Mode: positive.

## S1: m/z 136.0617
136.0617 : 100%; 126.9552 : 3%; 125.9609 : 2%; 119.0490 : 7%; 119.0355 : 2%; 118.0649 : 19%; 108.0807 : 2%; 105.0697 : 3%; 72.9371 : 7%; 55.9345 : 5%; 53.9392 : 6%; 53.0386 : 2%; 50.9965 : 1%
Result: Tentative composition C5H6N5+. Retention 1.3 min.

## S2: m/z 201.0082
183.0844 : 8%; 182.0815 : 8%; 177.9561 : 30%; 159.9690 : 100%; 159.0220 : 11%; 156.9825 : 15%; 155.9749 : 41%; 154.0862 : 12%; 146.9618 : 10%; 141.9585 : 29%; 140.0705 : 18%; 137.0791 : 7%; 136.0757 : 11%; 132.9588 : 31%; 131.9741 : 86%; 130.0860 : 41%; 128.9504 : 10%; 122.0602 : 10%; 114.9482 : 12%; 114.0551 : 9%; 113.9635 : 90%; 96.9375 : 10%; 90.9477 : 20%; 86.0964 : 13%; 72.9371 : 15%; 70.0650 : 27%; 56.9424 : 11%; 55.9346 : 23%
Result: Likely inorganic or metal-containing ion. Retention 1.3 min.

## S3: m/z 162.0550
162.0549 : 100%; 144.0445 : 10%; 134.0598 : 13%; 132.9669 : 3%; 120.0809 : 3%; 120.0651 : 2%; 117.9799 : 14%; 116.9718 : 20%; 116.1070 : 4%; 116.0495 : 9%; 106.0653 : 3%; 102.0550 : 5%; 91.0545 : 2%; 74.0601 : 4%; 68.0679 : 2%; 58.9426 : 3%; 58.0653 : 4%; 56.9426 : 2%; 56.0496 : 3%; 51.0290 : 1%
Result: C9H8NO2+; most likely C9H7NO2 as [M+H]+. No structure assigned. Retention 1.3 min.

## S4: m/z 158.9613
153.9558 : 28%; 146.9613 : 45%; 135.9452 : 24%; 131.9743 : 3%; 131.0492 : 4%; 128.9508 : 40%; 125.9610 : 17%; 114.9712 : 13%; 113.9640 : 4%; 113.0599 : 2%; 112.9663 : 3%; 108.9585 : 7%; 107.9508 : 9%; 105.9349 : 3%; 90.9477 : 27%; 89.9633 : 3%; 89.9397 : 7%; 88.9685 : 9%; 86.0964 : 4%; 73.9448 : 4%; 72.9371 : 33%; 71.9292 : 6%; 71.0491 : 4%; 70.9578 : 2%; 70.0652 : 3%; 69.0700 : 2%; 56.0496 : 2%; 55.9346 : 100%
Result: Likely inorganic or metal-containing ion. Retention 1.3 min.

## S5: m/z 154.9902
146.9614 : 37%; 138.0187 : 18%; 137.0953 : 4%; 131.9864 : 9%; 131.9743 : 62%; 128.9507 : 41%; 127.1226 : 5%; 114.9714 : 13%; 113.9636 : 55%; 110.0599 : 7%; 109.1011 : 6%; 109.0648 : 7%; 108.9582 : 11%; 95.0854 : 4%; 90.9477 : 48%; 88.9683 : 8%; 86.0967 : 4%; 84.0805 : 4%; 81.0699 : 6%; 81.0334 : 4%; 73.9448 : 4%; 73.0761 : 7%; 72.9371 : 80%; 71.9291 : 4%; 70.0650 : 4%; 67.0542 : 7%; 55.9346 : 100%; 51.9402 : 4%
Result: Likely inorganic or metal-containing ion. Retention 1.3 min.

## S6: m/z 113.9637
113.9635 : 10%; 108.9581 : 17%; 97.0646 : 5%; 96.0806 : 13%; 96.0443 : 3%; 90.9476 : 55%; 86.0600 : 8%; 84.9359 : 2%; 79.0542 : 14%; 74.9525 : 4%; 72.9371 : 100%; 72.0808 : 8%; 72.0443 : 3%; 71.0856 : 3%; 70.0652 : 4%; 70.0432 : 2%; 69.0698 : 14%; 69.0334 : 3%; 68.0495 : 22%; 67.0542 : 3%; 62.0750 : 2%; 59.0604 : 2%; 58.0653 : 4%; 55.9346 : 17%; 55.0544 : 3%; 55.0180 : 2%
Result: Probably not a sample metabolite as such: iron adduct ion, FeC2H4NO+. Retention 1.3 min.

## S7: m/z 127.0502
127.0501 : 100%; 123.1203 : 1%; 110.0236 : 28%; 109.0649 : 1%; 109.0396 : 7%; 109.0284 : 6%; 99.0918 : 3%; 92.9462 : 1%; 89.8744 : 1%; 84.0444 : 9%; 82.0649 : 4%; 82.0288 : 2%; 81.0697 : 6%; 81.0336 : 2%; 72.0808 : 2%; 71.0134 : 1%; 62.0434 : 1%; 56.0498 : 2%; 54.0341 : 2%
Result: [M+H]+ of C5H6N2O2, probably Thymine, Cc1cnc(O)nc1O. Class: Diazines. Retention 1.3 min.
Structure candidates for C5H6N2O2 [M+H]+, most likely first: Thymine, Cc1cnc(O)nc1O (0.88); none of these (0.12)
Annotated peaks: 54.0341: C3H4N+ loss of C2H3NO2; 56.0498: C3H6N+ loss of C2HNO2; 71.0134: C3H3O2+ loss of C2H4N2; 82.0288: C4H4NO+ loss of CH3NO; 84.0444: C4H6NO+ loss of HNCO; 109.0396: C5H5N2O+ loss of H2O; 110.0236: C5H4NO2+ loss of NH3; 127.0501: C5H7N2O2+ precursor

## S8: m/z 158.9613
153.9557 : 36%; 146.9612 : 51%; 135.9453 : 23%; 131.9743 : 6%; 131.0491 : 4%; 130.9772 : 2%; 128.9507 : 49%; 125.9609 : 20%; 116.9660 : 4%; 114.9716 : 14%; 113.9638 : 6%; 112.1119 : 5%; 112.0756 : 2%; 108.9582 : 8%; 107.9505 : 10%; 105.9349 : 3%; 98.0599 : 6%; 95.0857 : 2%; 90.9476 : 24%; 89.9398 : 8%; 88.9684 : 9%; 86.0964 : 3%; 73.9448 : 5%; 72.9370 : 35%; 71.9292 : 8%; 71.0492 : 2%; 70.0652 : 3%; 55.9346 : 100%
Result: Likely inorganic or metal-containing ion. Retention 1.4 min.

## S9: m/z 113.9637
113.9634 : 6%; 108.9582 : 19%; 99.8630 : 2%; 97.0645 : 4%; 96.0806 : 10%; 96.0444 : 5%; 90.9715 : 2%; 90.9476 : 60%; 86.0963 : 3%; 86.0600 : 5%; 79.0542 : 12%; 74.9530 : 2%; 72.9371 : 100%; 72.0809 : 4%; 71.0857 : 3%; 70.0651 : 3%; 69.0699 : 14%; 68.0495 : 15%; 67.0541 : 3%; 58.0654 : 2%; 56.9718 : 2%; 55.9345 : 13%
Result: Probably not a sample metabolite as such: iron adduct ion, FeC2H4NO+. Retention 1.4 min.

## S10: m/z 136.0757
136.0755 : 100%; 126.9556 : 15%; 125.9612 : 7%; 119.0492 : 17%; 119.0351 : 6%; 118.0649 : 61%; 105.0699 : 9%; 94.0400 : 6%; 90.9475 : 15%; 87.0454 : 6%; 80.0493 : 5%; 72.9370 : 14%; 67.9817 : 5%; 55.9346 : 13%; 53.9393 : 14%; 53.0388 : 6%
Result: Ion formula C8H10NO+; adduct and structure open. Retention 1.4 min.

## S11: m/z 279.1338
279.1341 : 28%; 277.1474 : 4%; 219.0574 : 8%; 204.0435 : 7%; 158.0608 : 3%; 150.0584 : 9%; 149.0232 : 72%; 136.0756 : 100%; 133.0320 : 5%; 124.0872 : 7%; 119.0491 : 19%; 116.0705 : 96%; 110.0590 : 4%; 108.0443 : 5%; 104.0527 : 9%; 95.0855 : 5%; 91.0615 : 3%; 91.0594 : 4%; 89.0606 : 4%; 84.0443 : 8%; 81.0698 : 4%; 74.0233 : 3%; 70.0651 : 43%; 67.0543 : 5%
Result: [M+H]+ of C14H18N2O4; probably tyrosyl-proline, NC(Cc1ccc(O)cc1)C(=O)N1CCCC1C(=O)O or a near isomer. Class: Carboxylic acids and derivatives. Retention 1.4 min.
Structure candidates for C14H18N2O4 [M+H]+, most likely first: tyrosyl-proline, NC(Cc1ccc(O)cc1)C(=O)N1CCCC1C(=O)O (0.77); none of these (0.23)
Annotated peaks: 67.0543: C5H7+; 70.0651: C4H8N+; 84.0443: C4H6NO+ loss of C10H13NO3; 95.0855: C7H11+ loss of C7H8N2O4; 108.0443: C6H6NO+ loss of C8H13NO3; 116.0705: C5H10NO2+ loss of C9H9NO2; 119.0491: C8H7O+ loss of C6H12N2O3; 136.0756: C8H10NO+ loss of C6H9NO3; 149.0232: C8H5O3+ loss of C6H14N2O; 279.1341: C14H19N2O4+ precursor

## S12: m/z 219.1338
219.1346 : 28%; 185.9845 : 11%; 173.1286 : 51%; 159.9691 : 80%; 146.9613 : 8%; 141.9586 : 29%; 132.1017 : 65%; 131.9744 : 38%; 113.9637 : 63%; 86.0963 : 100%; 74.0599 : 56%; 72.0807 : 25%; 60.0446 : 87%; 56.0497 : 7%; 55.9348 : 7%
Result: [M+H]+ of C9H18N2O4; probably Serylleucine, CC(C)CC(NC(=O)C(N)CO)C(=O)O or a near isomer. Class: Carboxylic acids and derivatives. Retention 1.4 min.
Structure candidates for C9H18N2O4 [M+H]+, most likely first: Serylleucine, CC(C)CC(NC(=O)C(N)CO)C(=O)O (0.47); Ser-Ile, CCC(C)C(NC(=O)C(N)CO)C(=O)O (0.09); none of these (0.44)
Annotated peaks: 56.0497: C3H6N+ loss of C6H13NO4; 60.0446: C2H6NO+ loss of C7H13NO3; 72.0807: C4H10N+ loss of C5H9NO4; 74.0599: C3H8NO+ loss of C6H11NO3; 86.0963: C5H12N+ loss of C4H7NO4; 132.1017: C6H14NO2+ loss of C3H5NO2; 173.1286: C8H17N2O2+ loss of CH2O2; 219.1346: C9H19N2O4+ precursor

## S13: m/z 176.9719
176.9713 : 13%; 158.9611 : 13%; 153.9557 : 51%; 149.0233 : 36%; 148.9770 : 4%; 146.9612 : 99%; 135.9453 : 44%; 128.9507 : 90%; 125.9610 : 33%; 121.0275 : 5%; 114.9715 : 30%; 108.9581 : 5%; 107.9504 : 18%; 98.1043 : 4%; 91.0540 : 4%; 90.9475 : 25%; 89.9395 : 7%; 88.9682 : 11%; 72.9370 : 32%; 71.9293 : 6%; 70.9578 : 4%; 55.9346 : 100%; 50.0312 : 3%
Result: Likely inorganic or metal-containing ion. Retention 1.4 min.

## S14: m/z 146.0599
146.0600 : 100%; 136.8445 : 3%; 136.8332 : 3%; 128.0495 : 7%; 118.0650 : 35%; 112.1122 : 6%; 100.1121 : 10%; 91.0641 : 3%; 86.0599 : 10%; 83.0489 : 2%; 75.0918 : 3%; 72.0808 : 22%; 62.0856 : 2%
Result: Ion formula C9H8NO+; adduct and structure open. Retention 1.4 min.

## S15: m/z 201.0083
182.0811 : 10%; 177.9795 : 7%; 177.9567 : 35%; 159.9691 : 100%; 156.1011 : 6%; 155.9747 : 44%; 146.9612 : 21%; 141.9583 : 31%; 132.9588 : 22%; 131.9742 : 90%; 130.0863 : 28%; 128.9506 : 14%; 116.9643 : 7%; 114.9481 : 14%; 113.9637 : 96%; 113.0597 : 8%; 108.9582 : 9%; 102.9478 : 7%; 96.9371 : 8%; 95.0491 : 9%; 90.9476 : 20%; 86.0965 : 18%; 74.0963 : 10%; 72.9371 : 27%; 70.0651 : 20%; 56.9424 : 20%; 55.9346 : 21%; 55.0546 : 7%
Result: Likely inorganic or metal-containing ion. Retention 1.4 min.

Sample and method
Organism or sample type: Mus musculus
MS platform: Q Exactive
Study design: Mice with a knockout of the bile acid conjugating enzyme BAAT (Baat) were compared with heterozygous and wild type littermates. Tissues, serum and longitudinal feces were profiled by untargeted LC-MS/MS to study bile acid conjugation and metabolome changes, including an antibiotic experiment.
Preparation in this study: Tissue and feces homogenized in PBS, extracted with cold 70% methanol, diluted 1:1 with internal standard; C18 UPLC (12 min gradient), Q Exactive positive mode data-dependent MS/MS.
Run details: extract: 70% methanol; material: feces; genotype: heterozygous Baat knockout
Title: BAAT knockout mouse metabolome
Tags: Mouse, bile acid, BAAT
